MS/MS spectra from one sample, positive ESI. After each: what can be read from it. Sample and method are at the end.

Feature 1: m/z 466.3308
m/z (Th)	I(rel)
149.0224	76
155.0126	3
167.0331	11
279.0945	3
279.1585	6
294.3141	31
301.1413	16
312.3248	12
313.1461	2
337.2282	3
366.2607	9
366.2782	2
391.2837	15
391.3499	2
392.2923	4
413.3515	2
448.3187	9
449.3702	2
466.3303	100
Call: C23H49NO6P+; most likely C23H48NO6P as [M+H]+. No structure assigned. (p = 0.86). Elutes at 2.8 min.
Fragment ions: 466.3303 precursor; 448.3187 C23H47NO5P+ (loss of H2O); 392.2923 C20H43NO4P+ (loss of C3H6O2); 312.3248 C20H42NO+; 294.3141 C20H40N+; 149.0224 C8H5O3+

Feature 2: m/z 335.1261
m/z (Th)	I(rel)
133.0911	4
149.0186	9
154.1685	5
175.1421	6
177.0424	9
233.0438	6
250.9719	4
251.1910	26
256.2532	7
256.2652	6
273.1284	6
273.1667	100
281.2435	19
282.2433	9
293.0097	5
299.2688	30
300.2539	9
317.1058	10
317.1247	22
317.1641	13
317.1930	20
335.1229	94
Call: Composition C19H20NaO4+; not identified further. This ion alone may not settle the call. Some main peaks are unassigned, so the spectrum may be mixed. Elutes at 2.9 min.

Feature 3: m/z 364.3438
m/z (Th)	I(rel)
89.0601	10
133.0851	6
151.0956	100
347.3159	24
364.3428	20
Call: Likely 2-[2-(2-tetradecoxyethoxy)ethoxy]ethanol, CCCCCCCCCCCCCCOCCOCCOCCO or a close isomer (C20H42O4, [M+NH4]+). Likely class: Organooxygen compounds. (p = 0.72). Elutes at 2.6 min.
Fragment ions: 364.3428 precursor; 347.3159 C20H43O4+ (loss of NH3); 151.0956 C6H15O4+
Candidates for C20H42O4 [M+NH4]+, with the chance of each: 2-[2-(2-tetradecoxyethoxy)ethoxy]ethanol, CCCCCCCCCCCCCCOCCOCCOCCO: 0.72; not listed: 0.28

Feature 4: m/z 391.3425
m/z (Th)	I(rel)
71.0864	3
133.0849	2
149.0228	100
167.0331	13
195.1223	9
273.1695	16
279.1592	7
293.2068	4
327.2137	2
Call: Composition C22H47O5+; not identified further. This ion alone may not settle the call. Elutes at 2.6 min.

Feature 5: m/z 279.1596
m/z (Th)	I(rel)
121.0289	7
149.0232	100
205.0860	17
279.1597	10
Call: [M+H]+ of C16H22O4; a weak lead is Dibutyl phthalate, CCCCOC(=O)c1ccccc1C(=O)OCCCC or something close to it. Likely class: Benzene and substituted derivatives. (p = 0.52). Elutes at 2.8 min.
Fragment ions: 279.1597 precursor; 205.0860 C12H13O3+ (loss of C4H10O); 149.0232 C8H5O3+; 121.0289 C7H5O2+
Candidates for C16H22O4 [M+H]+, with the chance of each: Dibutyl phthalate, CCCCOC(=O)c1ccccc1C(=O)OCCCC: 0.34; Octyl hydrogen phthalate, CCCCCCCCOC(=O)c1ccccc1C(=O)O: 0.09; Butyl isobutyl phthalate, CCCCOC(=O)c1ccccc1C(=O)OCC(C)C: 0.08; Diisobutyl phthalate, CC(C)COC(=O)c1ccccc1C(=O)OCC(C)C: 0.06; not listed: 0.43

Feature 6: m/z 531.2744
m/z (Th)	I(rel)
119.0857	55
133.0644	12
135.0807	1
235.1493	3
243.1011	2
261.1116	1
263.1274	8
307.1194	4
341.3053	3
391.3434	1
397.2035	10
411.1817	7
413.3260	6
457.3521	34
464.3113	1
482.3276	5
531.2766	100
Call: Ion formula probably C33H39O6+. This ion alone may not settle the call. (p = 0.88). Elutes at 2.6 min.
Fragment ions: 531.2766 precursor; 411.1817 C24H27O6+; 263.1274 C15H19O4+; 235.1493 C18H19+; 133.0644 C9H9O+; 119.0857 C9H11+

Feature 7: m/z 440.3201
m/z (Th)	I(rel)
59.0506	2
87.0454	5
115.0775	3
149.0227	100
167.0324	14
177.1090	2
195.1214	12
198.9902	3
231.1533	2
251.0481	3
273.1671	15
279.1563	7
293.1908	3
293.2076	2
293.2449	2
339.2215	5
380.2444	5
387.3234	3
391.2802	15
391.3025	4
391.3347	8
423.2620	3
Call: Ion formula probably C25H46NO3S+. (p = 0.53). Elutes at 2.6 min.
Fragment ions: 149.0227 C8H5O3+

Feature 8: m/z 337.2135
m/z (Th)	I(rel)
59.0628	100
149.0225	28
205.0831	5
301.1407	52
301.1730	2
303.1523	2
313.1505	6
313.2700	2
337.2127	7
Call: Likely metal adduct ion. (p = 0.54). Elutes at 2.8 min.

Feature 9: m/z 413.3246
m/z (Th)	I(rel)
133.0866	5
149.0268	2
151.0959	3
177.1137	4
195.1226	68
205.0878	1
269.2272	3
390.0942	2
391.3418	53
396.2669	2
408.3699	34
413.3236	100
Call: Composition C22H46NaO5+; not identified further. This ion alone may not settle the call. Elutes at 2.6 min.

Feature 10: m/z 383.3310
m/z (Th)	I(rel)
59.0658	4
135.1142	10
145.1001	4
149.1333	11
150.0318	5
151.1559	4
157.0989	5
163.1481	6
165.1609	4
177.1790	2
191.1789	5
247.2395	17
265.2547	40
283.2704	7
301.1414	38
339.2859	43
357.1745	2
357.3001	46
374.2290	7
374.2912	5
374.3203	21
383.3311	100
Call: By mass alone: 163.1481 C12H19+, 149.1333 C11H17+. Elutes at 2.9 min.

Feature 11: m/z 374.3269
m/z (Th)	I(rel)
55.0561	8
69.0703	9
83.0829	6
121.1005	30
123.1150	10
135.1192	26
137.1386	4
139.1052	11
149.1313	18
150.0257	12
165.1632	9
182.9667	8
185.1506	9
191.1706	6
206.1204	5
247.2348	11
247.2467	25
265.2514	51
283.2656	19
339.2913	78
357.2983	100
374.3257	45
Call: Mass differences fit NH3 to 357.2983. By mass alone: 165.1632 C12H21+, 121.1005 C9H13+, 69.0703 C5H9+. Elutes at 2.9 min.

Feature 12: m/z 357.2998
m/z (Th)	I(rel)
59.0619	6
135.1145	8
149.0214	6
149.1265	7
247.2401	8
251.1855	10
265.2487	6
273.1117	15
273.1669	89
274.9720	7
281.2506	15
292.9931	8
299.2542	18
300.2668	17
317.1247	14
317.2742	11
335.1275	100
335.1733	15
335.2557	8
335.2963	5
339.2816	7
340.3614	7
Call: Ion formula probably C21H41O4+. A better scan would help confirm this. Some main peaks are unassigned, so the spectrum may be mixed. Elutes at 2.9 min.

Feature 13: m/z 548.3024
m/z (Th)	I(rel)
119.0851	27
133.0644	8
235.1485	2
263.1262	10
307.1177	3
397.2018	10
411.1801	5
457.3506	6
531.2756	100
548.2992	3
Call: C33H42NO6+; most likely C33H38O6 as [M+NH4]+. No structure assigned. (p = 0.90). Elutes at 2.6 min.
Fragment ions: 548.2992 precursor; 531.2756 C33H39O6+ (loss of NH3); 411.1801 C24H27O6+; 397.2018 C24H29O5+; 263.1262 C15H19O4+; 133.0644 C9H9O+; 119.0851 C9H11+

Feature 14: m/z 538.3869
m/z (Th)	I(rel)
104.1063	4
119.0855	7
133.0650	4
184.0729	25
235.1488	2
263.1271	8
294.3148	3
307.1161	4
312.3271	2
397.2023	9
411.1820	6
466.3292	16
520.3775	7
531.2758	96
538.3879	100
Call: Composition C27H57NO7P+; not identified further. Elutes at 2.8 min.

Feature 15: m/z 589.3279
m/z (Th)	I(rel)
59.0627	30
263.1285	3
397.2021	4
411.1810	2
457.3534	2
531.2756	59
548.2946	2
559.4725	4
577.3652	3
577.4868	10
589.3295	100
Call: Ion formula probably C35H45N2O6+. This ion alone may not settle the call. (p = 0.88). Elutes at 2.6 min.
Fragment ions: 589.3295 precursor; 531.2756 C33H39O6+ (loss of C2H6N2); 397.2021 C24H29O5+; 263.1285 C15H19O4+

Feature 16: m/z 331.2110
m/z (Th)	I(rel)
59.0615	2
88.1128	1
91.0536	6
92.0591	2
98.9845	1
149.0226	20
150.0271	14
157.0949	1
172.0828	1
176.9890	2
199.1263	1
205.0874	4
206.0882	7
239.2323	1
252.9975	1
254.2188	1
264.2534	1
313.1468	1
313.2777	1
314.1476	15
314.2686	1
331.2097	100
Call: By mass alone: 91.0536 C7H7+, 88.1128 C5H14N+. Commonly read as 91.0536 (benzyl or tropylium), though other structures fit. Elutes at 2.8 min.

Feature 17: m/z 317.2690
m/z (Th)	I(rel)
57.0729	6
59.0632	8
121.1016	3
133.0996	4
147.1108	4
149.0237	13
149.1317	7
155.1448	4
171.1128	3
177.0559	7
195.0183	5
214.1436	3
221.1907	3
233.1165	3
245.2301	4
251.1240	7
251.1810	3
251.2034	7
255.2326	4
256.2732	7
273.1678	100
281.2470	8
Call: C18H37O4+; most likely C18H36O4 as [M+H]+. No structure assigned. Some main peaks are unassigned, so the spectrum may be mixed. Elutes at 2.9 min.

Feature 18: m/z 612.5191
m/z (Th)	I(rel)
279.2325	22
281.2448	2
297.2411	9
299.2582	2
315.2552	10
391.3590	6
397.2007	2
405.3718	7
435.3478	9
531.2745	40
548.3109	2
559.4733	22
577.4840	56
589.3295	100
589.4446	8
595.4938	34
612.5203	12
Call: C36H70NO6+; most likely C36H66O6 as [M+NH4]+. No structure assigned. Elutes at 2.6 min.

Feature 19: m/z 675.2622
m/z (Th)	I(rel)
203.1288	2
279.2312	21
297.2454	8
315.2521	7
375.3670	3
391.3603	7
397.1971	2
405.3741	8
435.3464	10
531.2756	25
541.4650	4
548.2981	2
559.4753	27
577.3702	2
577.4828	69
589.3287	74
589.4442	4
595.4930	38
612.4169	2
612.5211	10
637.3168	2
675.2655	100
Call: Ion formula probably C33H50KO8P2+. This ion alone may not settle the call. Elutes at 2.6 min.

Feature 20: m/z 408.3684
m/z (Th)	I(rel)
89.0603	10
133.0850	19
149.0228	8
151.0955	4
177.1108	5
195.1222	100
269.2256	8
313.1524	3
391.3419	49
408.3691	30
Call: [M+NH4]+ of C22H46O5; a weak lead is 2-[2-[2-(2-tetradecoxyethoxy)ethoxy]ethoxy]ethanol, CCCCCCCCCCCCCCOCCOCCOCCOCCO or something close to it. Likely class: Organooxygen compounds. (p = 0.51). Elutes at 2.6 min.
Fragment ions: 408.3691 precursor; 391.3419 C22H47O5+ (loss of NH3); 195.1222 C8H19O5+
Candidates for C22H46O5 [M+NH4]+, with the chance of each: 2-[2-[2-(2-tetradecoxyethoxy)ethoxy]ethoxy]ethanol, CCCCCCCCCCCCCCOCCOCCOCCOCCO: 0.51; not listed: 0.49

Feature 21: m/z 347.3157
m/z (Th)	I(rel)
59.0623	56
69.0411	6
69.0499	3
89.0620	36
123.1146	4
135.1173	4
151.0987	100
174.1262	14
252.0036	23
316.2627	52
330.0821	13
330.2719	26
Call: Composition C20H43O4+; not identified further. This ion alone may not settle the call. Elutes at 2.7 min.

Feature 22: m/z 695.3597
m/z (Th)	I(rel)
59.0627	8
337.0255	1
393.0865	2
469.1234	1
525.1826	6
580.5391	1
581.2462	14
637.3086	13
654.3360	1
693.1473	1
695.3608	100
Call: Ion formula probably C35H57N2O8P2+. This ion alone may not settle the call. (p = 0.75). Elutes at 2.7 min.
Fragment ions: 695.3608 precursor; 637.3086 C33H51O8P2+ (loss of C2H6N2); 581.2462 C32H41NO5P2+•; 525.1826 C25H35O8P2+

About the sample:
Run type: pooled QC
Method: QTOF positive mode
Project: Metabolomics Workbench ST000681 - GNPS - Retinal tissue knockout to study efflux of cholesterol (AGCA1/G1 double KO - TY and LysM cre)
Keywords: Metabolomics Workbench, ST000681, MS analysis
